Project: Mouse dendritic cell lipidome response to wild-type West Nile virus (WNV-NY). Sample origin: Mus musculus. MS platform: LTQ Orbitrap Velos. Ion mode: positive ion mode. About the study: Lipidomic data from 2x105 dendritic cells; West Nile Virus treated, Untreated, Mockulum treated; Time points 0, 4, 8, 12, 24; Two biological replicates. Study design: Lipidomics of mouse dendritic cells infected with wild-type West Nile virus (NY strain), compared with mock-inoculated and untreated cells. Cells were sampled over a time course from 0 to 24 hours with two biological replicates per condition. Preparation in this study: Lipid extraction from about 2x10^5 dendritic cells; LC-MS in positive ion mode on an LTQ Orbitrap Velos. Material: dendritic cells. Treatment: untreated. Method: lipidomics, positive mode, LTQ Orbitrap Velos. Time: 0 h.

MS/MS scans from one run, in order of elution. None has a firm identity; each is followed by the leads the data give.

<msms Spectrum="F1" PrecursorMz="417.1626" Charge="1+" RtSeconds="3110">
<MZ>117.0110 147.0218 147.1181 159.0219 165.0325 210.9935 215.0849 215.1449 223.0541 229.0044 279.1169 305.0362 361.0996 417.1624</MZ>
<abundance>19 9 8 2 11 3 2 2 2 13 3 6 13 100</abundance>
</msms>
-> Mass differences fit C4H8 to 361.0996. [M+H]+ of C19H30O6P2; a weak lead is CC(C)(C)c1ccc(OP2OCC3(COP(O)OC3)CO2)c(C(C)(C)C)c1 or something close to it.
Candidates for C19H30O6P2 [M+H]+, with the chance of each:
  CC(C)(C)c1ccc(OP2OCC3(COP(O)OC3)CO2)c(C(C)(C)C)c1, p=0.35
  CC(C)(C)c1cccc(C(C)(C)C)c1OP1OCC2(COP(O)OC2)CO1 (in silico), p=0.03
  not listed, p=0.62

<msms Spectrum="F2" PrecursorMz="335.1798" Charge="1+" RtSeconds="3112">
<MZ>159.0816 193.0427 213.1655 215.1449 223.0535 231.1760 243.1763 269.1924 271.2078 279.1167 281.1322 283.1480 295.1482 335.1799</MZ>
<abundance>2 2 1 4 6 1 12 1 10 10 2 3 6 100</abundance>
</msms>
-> Mass differences fit C4H8 to 279.1167. Formula candidates: C20H28ClO2+, score 0.36.

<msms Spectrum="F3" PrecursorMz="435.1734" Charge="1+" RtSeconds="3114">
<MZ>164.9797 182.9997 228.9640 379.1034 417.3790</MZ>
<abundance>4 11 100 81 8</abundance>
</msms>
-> The ion is C19H33O7P2+. A better scan would help confirm this.

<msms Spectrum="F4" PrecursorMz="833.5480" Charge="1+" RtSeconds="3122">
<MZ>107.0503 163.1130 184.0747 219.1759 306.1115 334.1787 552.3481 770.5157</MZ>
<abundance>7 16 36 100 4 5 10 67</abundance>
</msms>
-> Fragments with one fitting formula: 163.1130 C11H15O+, 107.0503 C7H7O+.

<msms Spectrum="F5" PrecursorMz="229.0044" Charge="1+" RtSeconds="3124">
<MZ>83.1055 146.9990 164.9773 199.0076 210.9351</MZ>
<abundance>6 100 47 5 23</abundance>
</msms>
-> Formula candidates: C6H5N4O4S+, score 0.69. The first would be C6H4N4O4S as [M+H]+.

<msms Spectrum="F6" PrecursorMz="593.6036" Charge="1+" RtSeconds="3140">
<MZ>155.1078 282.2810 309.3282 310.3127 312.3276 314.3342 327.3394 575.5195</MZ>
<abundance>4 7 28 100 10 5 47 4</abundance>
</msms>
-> [M+H]+ of C38H76N2O2; probably CCCCCCCCCCCCCCCCCC(=O)NCCNC(=O)CCCCCCCCCCCCCCCCC or a near isomer. Likely class: Fatty Acyls.
Candidates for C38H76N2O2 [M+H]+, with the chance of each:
  CCCCCCCCCCCCCCCCCC(=O)NCCNC(=O)CCCCCCCCCCCCCCCCC, p=0.73
  not listed, p=0.27

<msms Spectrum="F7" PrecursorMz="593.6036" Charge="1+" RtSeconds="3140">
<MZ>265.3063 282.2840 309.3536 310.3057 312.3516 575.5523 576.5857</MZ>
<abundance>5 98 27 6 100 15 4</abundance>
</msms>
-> Ion formula probably C38H77N2O2+.
Candidates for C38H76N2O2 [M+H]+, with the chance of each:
  CCCCCCCCCCCCCCCCCC(=O)NCCNC(=O)CCCCCCCCCCCCCCCCC, p=0.17
  not listed, p=0.83

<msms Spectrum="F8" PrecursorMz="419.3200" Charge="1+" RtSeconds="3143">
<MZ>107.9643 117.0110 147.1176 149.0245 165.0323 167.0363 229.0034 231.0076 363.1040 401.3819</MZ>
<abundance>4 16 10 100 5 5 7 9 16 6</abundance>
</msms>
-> Ion C26H43O4+, likely [M+H]+ of C26H42O4; structure open. Likely class: Benzene and substituted derivatives. A better scan would help confirm this.

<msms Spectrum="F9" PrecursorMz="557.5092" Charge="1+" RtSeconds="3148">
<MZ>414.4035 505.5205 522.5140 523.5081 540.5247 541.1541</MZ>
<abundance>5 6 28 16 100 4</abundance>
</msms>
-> The ion is C36H65N2O2+. A better scan would help confirm this. Much of the strong signal is not assigned to this ion.

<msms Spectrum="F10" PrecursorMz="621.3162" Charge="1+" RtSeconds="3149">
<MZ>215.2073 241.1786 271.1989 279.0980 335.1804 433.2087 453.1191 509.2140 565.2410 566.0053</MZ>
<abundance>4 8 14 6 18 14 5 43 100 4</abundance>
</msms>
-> The ion is C33H51O7P2+. A better scan would help confirm this. Much of the strong signal is not assigned to this ion.

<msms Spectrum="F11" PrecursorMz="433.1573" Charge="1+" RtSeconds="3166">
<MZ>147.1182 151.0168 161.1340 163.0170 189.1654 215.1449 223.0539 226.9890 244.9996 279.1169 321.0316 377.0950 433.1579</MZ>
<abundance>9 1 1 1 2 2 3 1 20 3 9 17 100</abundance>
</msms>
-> Mass differences fit C4H8 to 377.0950. Fragments with one fitting formula: 161.1340 C12H17+, 147.1182 C11H15+. Formula candidates: C19H31O7P2+, score 0.38; C24H27NaO4P+, score 0.13.

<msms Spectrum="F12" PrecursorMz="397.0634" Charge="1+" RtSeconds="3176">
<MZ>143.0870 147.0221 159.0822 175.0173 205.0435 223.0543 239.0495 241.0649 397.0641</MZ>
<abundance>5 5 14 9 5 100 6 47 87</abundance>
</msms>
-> Formula candidates: C17H19O7P2+, score 0.19; C19H19Cl2O5+, score 0.09.

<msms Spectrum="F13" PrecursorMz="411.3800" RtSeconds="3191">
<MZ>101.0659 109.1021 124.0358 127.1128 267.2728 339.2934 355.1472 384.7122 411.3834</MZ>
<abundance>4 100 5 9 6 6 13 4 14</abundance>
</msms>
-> Fragments with one fitting formula: 127.1128 C8H15O+, 109.1021 C8H13+.

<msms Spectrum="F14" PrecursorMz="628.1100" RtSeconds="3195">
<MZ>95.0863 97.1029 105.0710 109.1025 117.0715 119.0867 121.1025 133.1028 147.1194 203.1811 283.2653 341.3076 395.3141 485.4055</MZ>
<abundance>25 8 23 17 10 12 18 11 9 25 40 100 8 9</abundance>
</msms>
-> Fragments with one fitting formula: 121.1025 C9H13+, 119.0867 C9H11+, 109.1025 C8H13+, 105.0710 C8H9+, 95.0863 C7H11+.

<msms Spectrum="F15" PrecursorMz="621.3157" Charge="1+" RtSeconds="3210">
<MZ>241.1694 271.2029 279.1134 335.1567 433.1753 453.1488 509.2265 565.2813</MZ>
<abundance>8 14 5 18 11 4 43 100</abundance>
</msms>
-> The ion is C33H51O7P2+. A better scan would help confirm this.

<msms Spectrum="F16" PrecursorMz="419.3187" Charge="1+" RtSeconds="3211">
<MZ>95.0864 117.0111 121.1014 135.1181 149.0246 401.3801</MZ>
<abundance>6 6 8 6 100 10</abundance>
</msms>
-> Ion C26H43O4+, likely [M+H]+ of C26H42O4; structure open. Likely class: Benzene and substituted derivatives.
Candidates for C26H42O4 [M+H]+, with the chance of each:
  Diisononyl phthalate, CC(C)CCCCCCOC(=O)c1ccccc1C(=O)OCCCCCCC(C)C, p=0.06
  Octyl decyl phthalate, CCCCCCCCCCOC(=O)c1ccccc1C(=O)OCCCCCCCC, p=0.05
  Di(2-nonyl) phthalate, CCCCCCCC(C)OC(=O)c1ccccc1C(=O)OC(C)CCCCCCC, p=0.03
  not listed, p=0.86

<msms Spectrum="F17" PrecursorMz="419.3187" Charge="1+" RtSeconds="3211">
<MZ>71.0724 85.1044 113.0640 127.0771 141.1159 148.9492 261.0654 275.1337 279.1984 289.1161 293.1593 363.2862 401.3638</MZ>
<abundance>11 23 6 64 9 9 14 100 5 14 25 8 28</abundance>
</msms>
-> The ion is C26H43O4+. A better scan would help confirm this. Much of the strong signal is not assigned to this ion.

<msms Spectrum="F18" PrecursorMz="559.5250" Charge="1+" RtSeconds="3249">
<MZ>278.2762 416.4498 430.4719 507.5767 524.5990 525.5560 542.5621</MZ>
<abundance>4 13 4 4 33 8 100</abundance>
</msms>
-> Ion formula probably C36H67N2O2+. A better scan would help confirm this. Much of the strong signal is not assigned to this ion.

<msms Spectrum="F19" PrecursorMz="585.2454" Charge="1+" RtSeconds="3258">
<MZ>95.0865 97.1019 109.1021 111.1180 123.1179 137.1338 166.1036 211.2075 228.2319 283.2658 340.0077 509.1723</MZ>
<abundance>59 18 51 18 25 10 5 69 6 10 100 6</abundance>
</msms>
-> Fragments with one fitting formula: 123.1179 C9H15+, 111.1180 C8H15+, 109.1021 C8H13+, 97.1019 C7H13+, 95.0865 C7H11+.

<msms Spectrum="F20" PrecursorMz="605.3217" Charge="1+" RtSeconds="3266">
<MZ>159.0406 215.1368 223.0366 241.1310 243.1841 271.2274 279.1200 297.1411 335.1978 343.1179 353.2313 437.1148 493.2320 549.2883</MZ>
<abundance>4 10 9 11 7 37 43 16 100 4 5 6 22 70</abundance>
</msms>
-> The ion is C33H51O6P2+. A better scan would help confirm this.

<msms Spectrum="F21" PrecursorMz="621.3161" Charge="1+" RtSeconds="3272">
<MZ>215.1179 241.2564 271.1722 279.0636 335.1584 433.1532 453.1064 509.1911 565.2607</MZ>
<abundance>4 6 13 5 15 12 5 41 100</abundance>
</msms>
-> The ion is C33H51O7P2+. A better scan would help confirm this.

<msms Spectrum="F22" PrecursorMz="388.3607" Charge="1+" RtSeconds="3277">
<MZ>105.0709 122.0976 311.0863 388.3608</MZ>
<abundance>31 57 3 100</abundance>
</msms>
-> Ion C26H46NO+, likely [M+H]+ of C26H45NO; structure open. Likely class: Fatty Acyls.
Candidates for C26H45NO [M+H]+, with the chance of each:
  N-(2-phenylethyl)octadecanamide, CCCCCCCCCCCCCCCCCC(=O)NCCc1ccccc1 (in silico), p=0.17
  not listed, p=0.83

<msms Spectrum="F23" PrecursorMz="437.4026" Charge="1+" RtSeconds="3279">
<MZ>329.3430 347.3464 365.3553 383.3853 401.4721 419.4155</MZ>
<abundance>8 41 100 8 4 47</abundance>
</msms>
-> Ion formula probably C28H53O3+. A better scan would help confirm this. Much of the strong signal is not assigned to this ion.

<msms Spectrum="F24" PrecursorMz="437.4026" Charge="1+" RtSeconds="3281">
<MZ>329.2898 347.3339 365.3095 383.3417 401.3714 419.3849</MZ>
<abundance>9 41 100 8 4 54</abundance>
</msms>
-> Ion formula probably C28H53O3+.

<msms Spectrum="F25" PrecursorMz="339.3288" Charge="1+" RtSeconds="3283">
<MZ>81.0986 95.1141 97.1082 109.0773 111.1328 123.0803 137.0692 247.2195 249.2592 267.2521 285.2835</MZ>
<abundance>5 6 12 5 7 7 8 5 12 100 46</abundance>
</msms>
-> The ion is C22H43O2+. A better scan would help confirm this. Much of the strong signal is not assigned to this ion.

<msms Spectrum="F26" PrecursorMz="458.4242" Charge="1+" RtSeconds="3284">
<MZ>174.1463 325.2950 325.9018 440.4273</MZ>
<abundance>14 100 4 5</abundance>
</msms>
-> Ion formula probably C27H56NO4+. A better scan would help confirm this.

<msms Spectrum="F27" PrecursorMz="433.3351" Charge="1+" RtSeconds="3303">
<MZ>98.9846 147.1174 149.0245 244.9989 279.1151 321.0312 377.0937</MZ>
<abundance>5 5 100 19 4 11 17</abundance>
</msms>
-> Fragments with one fitting formula: 147.1174 C11H15+. Formula candidates: C27H45O4+, score 0.26.

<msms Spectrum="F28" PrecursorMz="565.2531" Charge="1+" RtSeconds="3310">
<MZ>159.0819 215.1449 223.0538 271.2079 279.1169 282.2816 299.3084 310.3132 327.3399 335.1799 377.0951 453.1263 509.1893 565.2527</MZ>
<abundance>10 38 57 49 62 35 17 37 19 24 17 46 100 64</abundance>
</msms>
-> Mass differences fit C4H8 to 509.1893. Ion formula probably C29H43O7P2+.

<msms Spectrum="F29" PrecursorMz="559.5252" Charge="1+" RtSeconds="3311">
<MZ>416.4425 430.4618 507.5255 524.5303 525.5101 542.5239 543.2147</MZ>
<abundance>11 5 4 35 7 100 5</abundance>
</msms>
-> Ion formula probably C36H67N2O2+. A better scan would help confirm this.
